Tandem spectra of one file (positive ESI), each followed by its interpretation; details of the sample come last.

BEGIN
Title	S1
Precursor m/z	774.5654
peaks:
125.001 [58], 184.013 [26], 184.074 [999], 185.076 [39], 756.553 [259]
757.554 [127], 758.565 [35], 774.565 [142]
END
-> Likely formula C42H80NO9P ([M+H]+, ion C42H81NO9P+). Class: Glycerophospholipids. (p = 0.97). Retention 701 s.
Fragment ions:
- m/z 184.074 C5H15NO4P+
- m/z 756.553 C42H79NO8P+ (H2O lost)
- m/z 774.565 precursor

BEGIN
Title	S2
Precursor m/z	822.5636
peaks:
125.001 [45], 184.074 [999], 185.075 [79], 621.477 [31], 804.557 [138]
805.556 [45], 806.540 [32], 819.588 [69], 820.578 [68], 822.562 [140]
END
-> Likely the lipid PC 38:6;O (C46H80NO9P, [M+H]+). (p = 0.84). Retention 705 s.
Fragment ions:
- m/z 125.001 C2H6O4P+
- m/z 184.074 C5H15NO4P+
- m/z 804.557 C46H79NO8P+ (H2O lost)
- m/z 822.562 precursor

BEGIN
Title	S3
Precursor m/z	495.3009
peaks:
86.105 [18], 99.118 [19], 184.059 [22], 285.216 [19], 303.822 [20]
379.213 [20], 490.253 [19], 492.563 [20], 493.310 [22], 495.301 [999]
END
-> The ion is C29H45NaO3P+. Another ion of the same compound would help confirm this. Retention 711 s.

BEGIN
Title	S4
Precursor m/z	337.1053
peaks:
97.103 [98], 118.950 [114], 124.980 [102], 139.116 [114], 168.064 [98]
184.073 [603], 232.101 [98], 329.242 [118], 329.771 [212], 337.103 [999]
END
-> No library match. No formula scored well. Retention 716 s.

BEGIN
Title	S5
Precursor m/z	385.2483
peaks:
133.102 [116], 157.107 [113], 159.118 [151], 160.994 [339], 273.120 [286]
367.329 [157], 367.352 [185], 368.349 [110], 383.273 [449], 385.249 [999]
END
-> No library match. No formula scored well. Small ions: 159.118 C12H15+, 133.102 C10H13+. Retention 719 s.

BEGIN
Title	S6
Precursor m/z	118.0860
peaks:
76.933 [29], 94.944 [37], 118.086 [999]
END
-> Ion formula probably C5H12NO2+. Retention 721 s.

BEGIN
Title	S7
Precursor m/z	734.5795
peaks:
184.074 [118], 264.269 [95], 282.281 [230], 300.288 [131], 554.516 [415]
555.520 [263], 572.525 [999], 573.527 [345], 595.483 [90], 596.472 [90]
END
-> Likely formula C40H79NO10 ([M+H]+, ion C40H80NO10+). (p = 0.99). Retention 722 s.
Fragment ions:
- m/z 184.074 C9H12O4+•
- m/z 264.269 C18H34N+
- m/z 282.281 C18H36NO+
- m/z 300.288 C18H38NO2+
- m/z 554.516 C34H68NO4+
- m/z 572.525 C34H70NO5+
- m/z 595.483 C32H67O9+
- m/z 596.472 C31H66NO9+

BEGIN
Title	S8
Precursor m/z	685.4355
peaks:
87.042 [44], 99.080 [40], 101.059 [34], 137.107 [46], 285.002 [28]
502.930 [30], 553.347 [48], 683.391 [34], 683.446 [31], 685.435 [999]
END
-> Ion formula probably C42H63NaO4P+. Another ion of the same compound would help confirm this. Retention 730 s.

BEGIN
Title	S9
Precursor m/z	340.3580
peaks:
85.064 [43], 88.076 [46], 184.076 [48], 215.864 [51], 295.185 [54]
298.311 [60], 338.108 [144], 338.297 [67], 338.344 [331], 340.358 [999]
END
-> Ion formula probably C22H46NO+. Retention 731 s.

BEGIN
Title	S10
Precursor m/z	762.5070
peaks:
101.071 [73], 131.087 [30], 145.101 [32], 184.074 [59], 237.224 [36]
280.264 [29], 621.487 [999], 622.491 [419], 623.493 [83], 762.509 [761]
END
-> The ion is C43H73NO8P+. Retention 736 s.

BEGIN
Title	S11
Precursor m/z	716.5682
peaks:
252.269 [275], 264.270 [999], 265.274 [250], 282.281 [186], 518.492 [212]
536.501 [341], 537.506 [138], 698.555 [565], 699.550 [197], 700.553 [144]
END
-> Likely formula C40H77NO9 ([M+H]+, ion C40H78NO9+). (p = 0.71). Retention 750 s.
Fragment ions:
- m/z 252.269 C17H34N+
- m/z 264.270 C18H34N+
- m/z 282.281 C18H36NO+
- m/z 518.492 C34H64NO2+
- m/z 536.501 C34H66NO3+
- m/z 698.555 C40H76NO8+ (H2O lost)

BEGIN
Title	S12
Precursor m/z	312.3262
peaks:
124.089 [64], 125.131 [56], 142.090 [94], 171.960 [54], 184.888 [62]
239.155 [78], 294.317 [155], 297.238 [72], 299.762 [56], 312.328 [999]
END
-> Ion formula probably C20H42NO+. Retention 761 s.

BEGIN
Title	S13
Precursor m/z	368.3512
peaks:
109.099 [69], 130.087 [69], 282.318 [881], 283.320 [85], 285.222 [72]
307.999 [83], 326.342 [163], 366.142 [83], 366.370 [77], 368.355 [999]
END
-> Ion formula probably C23H46NO2+. (p = 0.79). Retention 762 s.
Fragment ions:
- m/z 130.087 C6H12NO2+
- m/z 282.318 C19H40N+ (C4H6O2 lost)
- m/z 326.342 C21H44NO+ (C2H2O lost)
- m/z 368.355 precursor

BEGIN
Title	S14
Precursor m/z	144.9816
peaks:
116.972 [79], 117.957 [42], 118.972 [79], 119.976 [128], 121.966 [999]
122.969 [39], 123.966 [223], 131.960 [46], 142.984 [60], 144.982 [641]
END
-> Likely inorganic or metal-containing ion. (p = 0.80). Retention 766 s.

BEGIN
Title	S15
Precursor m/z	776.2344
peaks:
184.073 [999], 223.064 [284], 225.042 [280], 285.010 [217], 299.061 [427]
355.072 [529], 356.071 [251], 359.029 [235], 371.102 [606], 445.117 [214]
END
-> Likely siloxane background ion. (p = 0.95). Retention 768 s.

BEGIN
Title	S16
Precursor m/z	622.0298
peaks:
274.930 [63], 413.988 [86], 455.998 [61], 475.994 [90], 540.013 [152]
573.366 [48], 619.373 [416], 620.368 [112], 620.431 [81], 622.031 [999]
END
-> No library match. No formula scored well. Retention 772 s.

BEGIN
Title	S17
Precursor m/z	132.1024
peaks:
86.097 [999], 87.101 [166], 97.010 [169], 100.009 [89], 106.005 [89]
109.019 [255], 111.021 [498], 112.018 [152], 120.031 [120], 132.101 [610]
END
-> The ion is C6H14NO2+. A better scan would help confirm this. Retention 774 s.

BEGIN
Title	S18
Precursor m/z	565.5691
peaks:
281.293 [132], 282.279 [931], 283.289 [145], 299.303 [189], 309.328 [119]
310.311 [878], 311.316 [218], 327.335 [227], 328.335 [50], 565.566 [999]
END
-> [M+H]+ of C36H72N2O2; probably N-[2-(hexadecanoylamino)ethyl]octadecanamide, CCCCCCCCCCCCCCCCCC(=O)NCCNC(=O)CCCCCCCCCCCCCCC or a near isomer. A better scan would help confirm this. (p = 0.73). Retention 784 s.
Possible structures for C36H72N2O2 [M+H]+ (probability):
- N-[2-(hexadecanoylamino)ethyl]octadecanamide, CCCCCCCCCCCCCCCCCC(=O)NCCNC(=O)CCCCCCCCCCCCCCC 0.73
- something else 0.27
Fragment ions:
- m/z 282.279 C18H36NO+
- m/z 309.328 C20H41N2+
- m/z 310.311 C20H40NO+
- m/z 565.566 precursor

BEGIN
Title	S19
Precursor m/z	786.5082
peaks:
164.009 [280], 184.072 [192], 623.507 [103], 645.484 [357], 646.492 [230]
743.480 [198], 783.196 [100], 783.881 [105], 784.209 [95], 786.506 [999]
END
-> Ion formula probably C45H73NO8P+. Retention 784 s.

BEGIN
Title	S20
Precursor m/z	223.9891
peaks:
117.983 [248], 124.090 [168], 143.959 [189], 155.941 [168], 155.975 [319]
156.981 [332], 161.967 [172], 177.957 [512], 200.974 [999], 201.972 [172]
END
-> Likely inorganic or metal-containing ion. (p = 0.80). Retention 784 s.

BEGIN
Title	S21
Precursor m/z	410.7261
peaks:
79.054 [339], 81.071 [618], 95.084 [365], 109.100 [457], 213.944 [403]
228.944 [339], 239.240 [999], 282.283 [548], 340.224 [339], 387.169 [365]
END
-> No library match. No formula scored well. Small ions: 81.071 C6H9+, 79.054 C6H7+. Retention 787 s.

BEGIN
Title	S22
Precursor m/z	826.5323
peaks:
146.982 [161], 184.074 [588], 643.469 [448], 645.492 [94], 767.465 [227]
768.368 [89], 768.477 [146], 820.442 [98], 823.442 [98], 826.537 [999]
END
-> Ion formula probably C48H77NO8P+. A better scan would help confirm this. (p = 0.71). Retention 790 s.
Fragment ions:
- m/z 184.074 C5H15NO4P+
- m/z 767.465 C45H68O8P+ (C3H9N lost)
- m/z 768.477 C45H69O8P+•
- m/z 826.537 precursor

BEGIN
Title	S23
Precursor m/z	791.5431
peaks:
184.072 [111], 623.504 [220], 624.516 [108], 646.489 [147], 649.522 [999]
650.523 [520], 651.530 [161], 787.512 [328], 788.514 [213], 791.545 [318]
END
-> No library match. No formula scored well. Mass differences fit C2H8NO4P to 650.523. Retention 792 s.

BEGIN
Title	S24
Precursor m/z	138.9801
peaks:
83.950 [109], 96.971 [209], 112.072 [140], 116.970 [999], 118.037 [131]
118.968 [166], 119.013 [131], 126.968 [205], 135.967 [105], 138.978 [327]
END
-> Likely inorganic or metal-containing ion. (p = 0.80). Retention 798 s.

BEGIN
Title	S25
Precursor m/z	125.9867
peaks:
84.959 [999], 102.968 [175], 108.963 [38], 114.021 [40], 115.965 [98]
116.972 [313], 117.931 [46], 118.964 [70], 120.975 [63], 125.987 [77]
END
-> Likely inorganic or metal-containing ion. (p = 0.80). Retention 800 s.

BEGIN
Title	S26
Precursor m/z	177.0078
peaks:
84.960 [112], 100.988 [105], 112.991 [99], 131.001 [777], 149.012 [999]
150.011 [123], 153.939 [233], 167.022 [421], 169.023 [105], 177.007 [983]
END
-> Likely metal adduct ion. A better scan would help confirm this. (p = 0.95). Retention 806 s.

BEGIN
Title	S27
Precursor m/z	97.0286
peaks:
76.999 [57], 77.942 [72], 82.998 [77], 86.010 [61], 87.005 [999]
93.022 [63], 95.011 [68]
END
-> Ion formula probably C5H5O2+. A better scan would help confirm this. Some main peaks are unassigned, so the spectrum may be mixed. Retention 808 s.

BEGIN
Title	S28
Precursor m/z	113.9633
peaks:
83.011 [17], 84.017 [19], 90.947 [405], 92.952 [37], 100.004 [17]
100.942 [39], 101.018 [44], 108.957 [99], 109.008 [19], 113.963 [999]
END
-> Likely inorganic or metal-containing ion. (p = 0.80). Retention 809 s.

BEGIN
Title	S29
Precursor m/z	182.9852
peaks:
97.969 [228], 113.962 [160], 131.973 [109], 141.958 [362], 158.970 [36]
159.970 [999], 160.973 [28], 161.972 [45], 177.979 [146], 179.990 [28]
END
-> Likely inorganic or metal-containing ion. (p = 0.80). Retention 810 s.

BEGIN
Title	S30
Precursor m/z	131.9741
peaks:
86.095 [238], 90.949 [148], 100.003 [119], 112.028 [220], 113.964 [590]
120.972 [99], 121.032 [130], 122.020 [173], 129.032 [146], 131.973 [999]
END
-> Probably not a sample metabolite as such: iron adduct ion, FeC2H6NO2+. A better scan would help confirm this. (p = 0.94). Retention 819 s.

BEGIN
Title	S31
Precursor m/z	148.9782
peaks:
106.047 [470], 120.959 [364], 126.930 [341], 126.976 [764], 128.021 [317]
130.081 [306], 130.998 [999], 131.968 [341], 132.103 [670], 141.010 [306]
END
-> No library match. No formula scored well. Retention 823 s.

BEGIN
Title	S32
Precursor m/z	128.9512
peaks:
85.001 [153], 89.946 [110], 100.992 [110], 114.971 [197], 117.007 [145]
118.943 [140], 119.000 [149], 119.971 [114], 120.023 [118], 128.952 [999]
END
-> Ion formula probably C2H3Cl2O2+. A better scan would help confirm this. Retention 825 s.

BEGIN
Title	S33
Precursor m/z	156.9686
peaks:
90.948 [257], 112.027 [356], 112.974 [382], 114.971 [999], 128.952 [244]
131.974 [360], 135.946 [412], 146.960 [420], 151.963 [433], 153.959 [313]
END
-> Likely inorganic or metal-containing ion. A better scan would help confirm this. (p = 0.59). Retention 830 s.

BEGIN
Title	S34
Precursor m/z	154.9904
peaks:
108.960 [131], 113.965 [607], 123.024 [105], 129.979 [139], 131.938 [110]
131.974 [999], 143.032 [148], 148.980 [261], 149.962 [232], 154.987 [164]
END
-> Likely inorganic or metal-containing ion. A better scan would help confirm this. (p = 0.69). Retention 836 s.

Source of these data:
Organism: Mus musculus
MS platform: maXis
Study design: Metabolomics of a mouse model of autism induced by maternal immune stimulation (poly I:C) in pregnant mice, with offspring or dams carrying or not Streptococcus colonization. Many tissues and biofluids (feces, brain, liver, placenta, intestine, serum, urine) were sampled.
Treatment: saline, no Streptococcus
Material: fetal liver
Project: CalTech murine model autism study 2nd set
